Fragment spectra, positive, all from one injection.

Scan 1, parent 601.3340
main peaks (>25%): 155.011 [C3H8O5P+]; 341.307 [C21H41O3+]; 342.310 | other peaks (<25%): 81.073; 95.101; 104.107; 131.046; 133.086 [C6H13O3+]; 229.216 [C14H29O2+]; 235.110 [C10H20O4P+]; 261.037 [C6H14O9P+]; 299.112 [C14H19O7+]; 353.149; 357.142; 370.909; 395.245; 421.228; 438.241
Result: Tentatively the lipid LPI 18:0 (C27H53O12P, [M+H]+). (p = 0.57). Observed at 7.1 min.

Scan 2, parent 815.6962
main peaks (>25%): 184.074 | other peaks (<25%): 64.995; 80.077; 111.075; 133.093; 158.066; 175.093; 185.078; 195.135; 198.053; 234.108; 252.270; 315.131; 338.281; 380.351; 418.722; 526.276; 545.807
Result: Likely the lipid SM 42:1;O2 (C47H95N2O6P, [M+H]+). Observed at 7.2 min.

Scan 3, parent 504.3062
main peaks (>25%): 461.262 [C21H43NaO7P+ loss of C2H5N] | other peaks (<25%): 120.968 [C2H2O4P+]; 136.064; 176.994; 195.002 [C3H9NaO6P+]; 341.245; 341.304 [C21H41O3+ loss of C2H7NNaO4P]; 341.410; 342.308; 363.295; 366.025; 381.309; 382.300; 443.253 [C21H41NaO6P+ loss of C2H7NO]; 444.248 [C20H40NNaO6P+ loss of C3H8O]; 462.268; 463.274; 504.308 [C23H48NNaO7P+ precursor]
Result: Likely the lipid LPE 18:0 (C23H48NO7P, [M+Na]+). (p = 0.80). Observed at 7.4 min.

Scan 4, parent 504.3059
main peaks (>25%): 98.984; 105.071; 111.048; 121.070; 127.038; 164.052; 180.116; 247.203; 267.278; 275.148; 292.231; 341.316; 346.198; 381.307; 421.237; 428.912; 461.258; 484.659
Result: Composition C23H48NNaO7P+; not identified further. This scan alone may not settle the call. Observed at 7.4 min.

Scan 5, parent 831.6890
main peaks (>25%): 184.074 [C5H15NO4P+] | other peaks (<25%): 115.074 [C6H11O2+]; 121.103; 146.982; 151.114; 157.123 [C9H17O2+]; 185.079; 186.077; 212.102; 232.129; 282.286; 546.941; 647.475 [C34H68N2O7P+ loss of C13H28]; 689.640; 690.648 [C41H89NO4P+ loss of C6H7NO3]; 772.473; 814.683; 831.701 [C47H96N2O7P+ precursor]
Result: Ion formula probably C47H96N2O7P+. This scan alone may not settle the call. (p = 0.70). Observed at 7.9 min.

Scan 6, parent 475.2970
main peaks (>25%): 251.049; 307.109 [C16H20O4P+ loss of C12H24]; 363.172 [C20H28O4P+ loss of C8H16] | other peaks (<25%): 91.062; 147.119; 148.116; 175.018; 289.068; 307.336; 308.116; 311.146; 345.130; 348.146; 363.223; 363.250; 364.171; 403.245; 419.232 [C24H36O4P+ loss of C4H8]
Result: Likely formula C28H43O4P ([M+H]+, ion C28H44O4P+). (p = 0.75). Observed at 8.2 min.
Structure candidates for C28H43O4P [M+H]+, most likely first: 20% CC(C)(C)CC(C)(C)c1ccc(OP(=O)(O)Oc2ccc(C(C)(C)CC(C)(C)C)cc2)cc1; 17% bis(4-tert-butylphenyl) 2-ethylhexyl phosphate, CCCCC(CC)COP(=O)(Oc1ccc(C(C)(C)C)cc1)Oc1ccc(C(C)(C)C)cc1; 5% bis(2,4-ditert-butylphenyl) hydrogen phosphate, CC(C)(C)c1ccc(OP(=O)(O)Oc2ccc(C(C)(C)C)cc2C(C)(C)C)c(C(C)(C)C)c1; 58% something else

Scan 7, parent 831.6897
main peaks (>25%): 184.074 | other peaks (<25%): 114.108; 135.121; 146.873; 168.110; 175.143 [C8H19N2O2+]; 178.168; 184.109 [C6H19NO3P+]; 185.074; 362.277; 535.869; 572.324; 689.633; 690.648 [C41H89NO4P+ loss of C6H7NO3]; 702.054; 710.501; 769.573; 831.686 [C47H96N2O7P+ precursor]
Result: Tentatively the lipid SM 42:1;O3 (C47H95N2O7P, [M+H]+). This scan alone may not settle the call. (p = 0.69). Observed at 8.2 min.

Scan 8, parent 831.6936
main peaks (>25%): 184.074; 185.078 | other peaks (<25%): 126.949; 174.901; 185.137; 256.974; 270.136; 339.291; 410.430; 420.176; 505.241; 575.491; 595.281; 688.623 [C44H82NO4+ loss of C3H14NO3P]; 689.645; 690.626; 776.565; 831.694 [C47H96N2O7P+ precursor]
Result: Likely the lipid SM 42:1;O3 (C47H95N2O7P, [M+H]+). (p = 0.74). Observed at 8.2 min.

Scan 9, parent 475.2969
main peaks (>25%): 251.048; 307.109 [C16H20O4P+ loss of C12H24]; 363.172 [C20H28O4P+ loss of C8H16] | other peaks (<25%): 133.093; 136.063; 147.119; 151.117; 161.150; 189.853; 231.076; 251.092; 252.050; 255.097; 264.087; 276.115; 308.112; 309.115; 364.175
Result: Ion formula probably C28H44O4P+. This scan alone may not settle the call. (p = 0.85). Observed at 8.2 min.
Structure candidates for C28H43O4P [M+H]+, most likely first: 15% CC(C)(C)CC(C)(C)c1ccc(OP(=O)(O)Oc2ccc(C(C)(C)CC(C)(C)C)cc2)cc1; 13% bis(4-tert-butylphenyl) 2-ethylhexyl phosphate, CCCCC(CC)COP(=O)(Oc1ccc(C(C)(C)C)cc1)Oc1ccc(C(C)(C)C)cc1; 72% something else

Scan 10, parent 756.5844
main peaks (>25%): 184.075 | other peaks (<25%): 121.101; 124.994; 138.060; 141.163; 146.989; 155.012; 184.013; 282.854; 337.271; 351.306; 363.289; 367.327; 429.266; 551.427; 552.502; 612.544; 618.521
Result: By mass alone: 141.163 C10H21+. Ranked ion formulas (unconfirmed): C41H84NNaO7P+, score 0.23. Observed at 8.4 min.

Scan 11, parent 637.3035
main peaks (>25%): 147.117 [C11H15+]; 337.027; 393.083; 525.181 [C15H30N6NaO13+ loss of C8H16]; 581.241 [C19H38N6NaO13+ loss of C4H8]; 582.244; 637.305 [C23H46N6NaO13+ precursor] | other peaks (<25%): 101.868; 109.098; 111.121; 117.094; 148.124; 240.052; 267.116; 469.112 [C11H22N6NaO13+ loss of C12H24]; 496.404; 582.352; 583.239
Result: Ion formula probably C23H46N6NaO13+. (p = 0.66). Observed at 8.6 min.
Structure candidates for C23H46N6O13 [M+Na]+, most likely first: 24% Neomycin, NCC1OC(OC2C(CO)OC(OC3C(O)C(N)CC(N)C3OC3OC(CN)C(O)C(O)C3N)C2O)C(N)C(O)C1O; 76% something else

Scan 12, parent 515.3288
main peaks (>25%): 291.077 [C15H16O4P+]; 347.139 [C19H24O4P+ loss of C12H24]; 403.203 [C23H32O4P+ loss of C8H16]; 404.207 | other peaks (<25%): 81.071; 148.117; 149.125; 197.035 [C9H10O3P+]; 253.097 [C13H18O3P+]; 286.177; 292.131; 297.245; 348.145; 403.260; 459.269 [C27H40O4P+ loss of C4H8]; 460.267; 515.322; 515.334 [C31H48O4P+ precursor]
Result: Likely formula C31H47O4P ([M+H]+, ion C31H48O4P+). (p = 0.86). Observed at 9.5 min.
Structure candidates for C31H47O4P [M+H]+, most likely first: 6% CC(=O)CP(=O)(Oc1ccc(C(C)(C)C)cc1C(C)(C)C)Oc1ccc(C(C)(C)C)cc1C(C)(C)C (in silico); 6% CC(C)(C)c1cc2c(c(C(C)(C)C)c1)OP(=O)(O)Oc1c(cc(C(C)(C)C)cc1C(C)(C)C)CCC2; 88% something else

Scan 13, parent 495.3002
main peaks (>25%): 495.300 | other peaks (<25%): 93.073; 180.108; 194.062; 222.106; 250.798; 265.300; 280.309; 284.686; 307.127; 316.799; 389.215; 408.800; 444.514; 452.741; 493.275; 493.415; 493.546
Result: Composition C29H45NaO3P+; not identified further. Another ion of the same compound would help confirm this. Observed at 9.8 min.

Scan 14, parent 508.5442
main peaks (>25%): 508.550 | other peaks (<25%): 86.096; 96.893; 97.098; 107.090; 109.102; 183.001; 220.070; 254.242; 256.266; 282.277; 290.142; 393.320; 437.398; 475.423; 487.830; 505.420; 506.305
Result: Ion formula probably C34H70NO+. This scan alone may not settle the call. Observed at 9.9 min.

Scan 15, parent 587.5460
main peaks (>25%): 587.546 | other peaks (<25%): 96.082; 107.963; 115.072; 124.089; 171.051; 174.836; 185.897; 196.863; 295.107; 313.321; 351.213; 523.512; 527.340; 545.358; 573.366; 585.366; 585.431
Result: Ion formula probably C36H72N2NaO2+. Another ion of the same compound would help confirm this. Some main peaks are unassigned, so the spectrum may be mixed. Observed at 10.1 min.

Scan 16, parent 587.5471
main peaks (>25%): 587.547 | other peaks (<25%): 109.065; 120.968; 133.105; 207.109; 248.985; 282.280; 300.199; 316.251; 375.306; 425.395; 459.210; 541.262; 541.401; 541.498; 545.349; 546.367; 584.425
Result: Ion formula probably C36H72N2NaO2+. Another ion of the same compound would help confirm this. Observed at 10.2 min.

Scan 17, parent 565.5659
main peaks (>25%): 282.280 [C18H36NO+]; 310.310 [C20H40NO+] | other peaks (<25%): 137.074; 171.001; 222.234; 281.294 [C18H37N2+]; 283.284; 284.292; 299.305 [C18H39N2O+]; 309.327 [C20H41N2+]; 311.317; 312.325 [C20H42NO+]; 327.338 [C20H43N2O+]; 327.374 [C21H47N2+]; 425.398; 548.579; 562.347; 565.564 [C36H73N2O2+ precursor]
Result: Ion formula probably C36H73N2O2+. (p = 0.52). Observed at 10.2 min.
Structure candidates for C36H72N2O2 [M+H]+, most likely first: 29% N-[2-(hexadecanoylamino)ethyl]octadecanamide, CCCCCCCCCCCCCCCCCC(=O)NCCNC(=O)CCCCCCCCCCCCCCC; 5% N-[4-(hexadecanoylamino)butyl]hexadecanamide, CCCCCCCCCCCCCCCC(=O)NCCCCNC(=O)CCCCCCCCCCCCCCC; 66% something else

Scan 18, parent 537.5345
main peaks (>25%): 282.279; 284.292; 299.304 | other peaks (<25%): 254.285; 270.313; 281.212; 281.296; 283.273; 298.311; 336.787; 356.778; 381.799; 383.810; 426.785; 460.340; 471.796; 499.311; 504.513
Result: Ion formula probably C34H69N2O2+. Observed at 10.2 min.

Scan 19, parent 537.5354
main peaks (>25%): 282.281 [C18H36NO+]; 283.283 | other peaks (<25%): 87.045 [C4H7O2+]; 246.073; 274.274 [C16H36NO2+]; 281.295 [C18H37N2+]; 282.235; 283.253; 284.296 [C18H38NO+]; 299.306 [C18H39N2O+]; 300.312; 307.800; 318.793; 336.807; 425.835; 481.275; 498.285; 535.328
Result: Ion formula probably C34H69N2O2+. (p = 0.54). Observed at 10.3 min.
Structure candidates for C34H68N2O2 [M+H]+, most likely first: 29% N-[2-(hexadecanoylamino)ethyl]hexadecanamide, CCCCCCCCCCCCCCCC(=O)NCCNC(=O)CCCCCCCCCCCCCCC; 5% 2-hexyl-N-[2-(2-hexyldecanoylamino)ethyl]decanamide, CCCCCCCCC(CCCCCC)C(=O)NCCNC(=O)C(CCCCCC)CCCCCCCC; 66% something else

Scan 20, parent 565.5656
main peaks (>25%): 282.281 [C18H36NO+]; 283.283; 299.305 [C18H39N2O+]; 310.311 [C20H40NO+]; 311.314 | other peaks (<25%): 168.177; 195.124; 280.243; 281.295 [C18H37N2+]; 282.217; 282.330; 284.285; 300.311; 309.324 [C20H41N2+]; 312.326 [C20H42NO+]; 327.336 [C20H43N2O+]; 328.342; 565.570 [C36H73N2O2+ precursor]
Result: [M+H]+ of C36H72N2O2; probably N-[2-(hexadecanoylamino)ethyl]octadecanamide, CCCCCCCCCCCCCCCCCC(=O)NCCNC(=O)CCCCCCCCCCCCCCC or a near isomer. (p = 0.71). Observed at 10.3 min.
Structure candidates for C36H72N2O2 [M+H]+, most likely first: 71% N-[2-(hexadecanoylamino)ethyl]octadecanamide, CCCCCCCCCCCCCCCCCC(=O)NCCNC(=O)CCCCCCCCCCCCCCC; 29% something else

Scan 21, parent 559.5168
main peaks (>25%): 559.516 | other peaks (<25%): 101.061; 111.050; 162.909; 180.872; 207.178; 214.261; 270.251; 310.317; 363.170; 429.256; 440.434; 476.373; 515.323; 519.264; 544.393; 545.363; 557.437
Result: Ion formula probably C34H68N2NaO2+. Another ion of the same compound would help confirm this. Observed at 10.4 min.

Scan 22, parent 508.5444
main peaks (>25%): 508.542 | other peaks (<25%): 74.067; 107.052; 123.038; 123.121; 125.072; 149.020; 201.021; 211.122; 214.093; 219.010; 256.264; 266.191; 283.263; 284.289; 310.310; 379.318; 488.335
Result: Ion formula probably C34H70NO+. This scan alone may not settle the call. Observed at 10.4 min.

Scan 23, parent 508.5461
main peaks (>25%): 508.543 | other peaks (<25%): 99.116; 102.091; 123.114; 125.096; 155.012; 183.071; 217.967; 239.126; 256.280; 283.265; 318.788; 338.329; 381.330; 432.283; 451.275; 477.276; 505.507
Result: Ion formula probably C34H70NO+. This scan alone may not settle the call. Observed at 10.4 min.

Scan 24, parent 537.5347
main peaks (>25%): 282.279 [C18H36NO+] | other peaks (<25%): 254.249; 281.295 [C18H37N2+]; 283.283; 284.285; 299.306 [C18H39N2O+]; 300.311; 363.165
Result: [M+H]+ of C34H68N2O2; a weak lead is N-[2-(hexadecanoylamino)ethyl]hexadecanamide, CCCCCCCCCCCCCCCC(=O)NCCNC(=O)CCCCCCCCCCCCCCC or something close to it. Likely class: Fatty Acyls. (p = 0.65). Observed at 10.4 min.
Structure candidates for C34H68N2O2 [M+H]+, most likely first: 65% N-[2-(hexadecanoylamino)ethyl]hexadecanamide, CCCCCCCCCCCCCCCC(=O)NCCNC(=O)CCCCCCCCCCCCCCC; 35% something else

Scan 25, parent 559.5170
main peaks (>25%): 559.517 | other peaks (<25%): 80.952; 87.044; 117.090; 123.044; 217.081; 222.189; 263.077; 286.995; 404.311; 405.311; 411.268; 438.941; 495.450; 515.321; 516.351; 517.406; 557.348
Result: Composition C34H68N2NaO2+; not identified further. Another ion of the same compound would help confirm this. Observed at 10.5 min.

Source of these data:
Source given for the study: Homo sapiens
Acquired on: maXis
Preparation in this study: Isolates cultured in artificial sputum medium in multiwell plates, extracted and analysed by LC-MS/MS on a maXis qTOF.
Medium: artificial sputum medium
Material: culture
Title: CF Strains ASM Media
Tags: Cystic Fibrosis, isolates, pathogen
